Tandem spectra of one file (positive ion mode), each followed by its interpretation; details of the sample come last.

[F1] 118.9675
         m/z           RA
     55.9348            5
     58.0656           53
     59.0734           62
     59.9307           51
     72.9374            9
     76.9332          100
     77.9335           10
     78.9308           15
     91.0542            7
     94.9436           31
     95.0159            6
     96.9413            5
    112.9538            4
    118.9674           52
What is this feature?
Likely inorganic or metal-containing ion. Confidence 0.80. RT = 2.0 min

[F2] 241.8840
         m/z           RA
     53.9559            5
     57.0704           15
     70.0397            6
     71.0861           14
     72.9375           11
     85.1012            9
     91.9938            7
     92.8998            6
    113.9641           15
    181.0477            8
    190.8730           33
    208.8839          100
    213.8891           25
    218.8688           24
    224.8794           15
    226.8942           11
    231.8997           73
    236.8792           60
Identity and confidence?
Likely inorganic or metal-containing ion. Confidence 0.80. RT = 2.2 min

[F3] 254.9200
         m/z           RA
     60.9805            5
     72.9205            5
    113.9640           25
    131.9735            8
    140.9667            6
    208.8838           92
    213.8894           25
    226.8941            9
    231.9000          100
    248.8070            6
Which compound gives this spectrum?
Likely inorganic or metal-containing ion. Confidence 0.80. RT = 2.2 min

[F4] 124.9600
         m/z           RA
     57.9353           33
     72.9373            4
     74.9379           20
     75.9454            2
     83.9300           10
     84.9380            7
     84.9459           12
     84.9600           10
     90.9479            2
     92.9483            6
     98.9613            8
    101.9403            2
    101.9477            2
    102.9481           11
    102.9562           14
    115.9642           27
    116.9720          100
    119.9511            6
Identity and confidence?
Likely inorganic or metal-containing ion. Confidence 0.80. RT = 2.3 min

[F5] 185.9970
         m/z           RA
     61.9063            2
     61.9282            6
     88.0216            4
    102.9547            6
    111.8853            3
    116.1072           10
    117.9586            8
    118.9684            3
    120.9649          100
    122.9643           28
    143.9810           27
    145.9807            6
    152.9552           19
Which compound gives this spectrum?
Likely inorganic or metal-containing ion. Confidence 0.80. RT = 2.5 min

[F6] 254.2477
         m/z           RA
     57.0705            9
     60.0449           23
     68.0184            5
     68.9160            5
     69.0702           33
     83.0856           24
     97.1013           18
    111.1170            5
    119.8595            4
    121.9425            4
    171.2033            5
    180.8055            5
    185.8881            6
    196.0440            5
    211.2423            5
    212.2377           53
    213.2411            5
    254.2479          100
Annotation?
Fragments: 212.2377 C14H30N+, 83.0856 C6H11+, 69.0702 C5H9+, 60.0449 C2H6NO+. C16H32NO+; most likely C16H31NO as [M+H]+. No structure assigned. Confidence 0.78. RT = 5.8 min

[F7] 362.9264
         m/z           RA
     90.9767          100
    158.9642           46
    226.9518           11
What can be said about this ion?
Reads as salt cluster ion (C5H5O10Na6+). Confidence 0.94. RT = 5.8 min

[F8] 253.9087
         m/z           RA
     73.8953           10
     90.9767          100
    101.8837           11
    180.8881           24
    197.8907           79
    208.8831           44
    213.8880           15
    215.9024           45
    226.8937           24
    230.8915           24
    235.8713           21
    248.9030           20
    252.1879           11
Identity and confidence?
Likely inorganic or metal-containing ion. Confidence 0.80. RT = 6.7 min

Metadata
Acquired on: Q Exactive
Sample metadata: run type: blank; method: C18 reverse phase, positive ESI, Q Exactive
Dataset: ABX 3D Mouse Plates 17-21
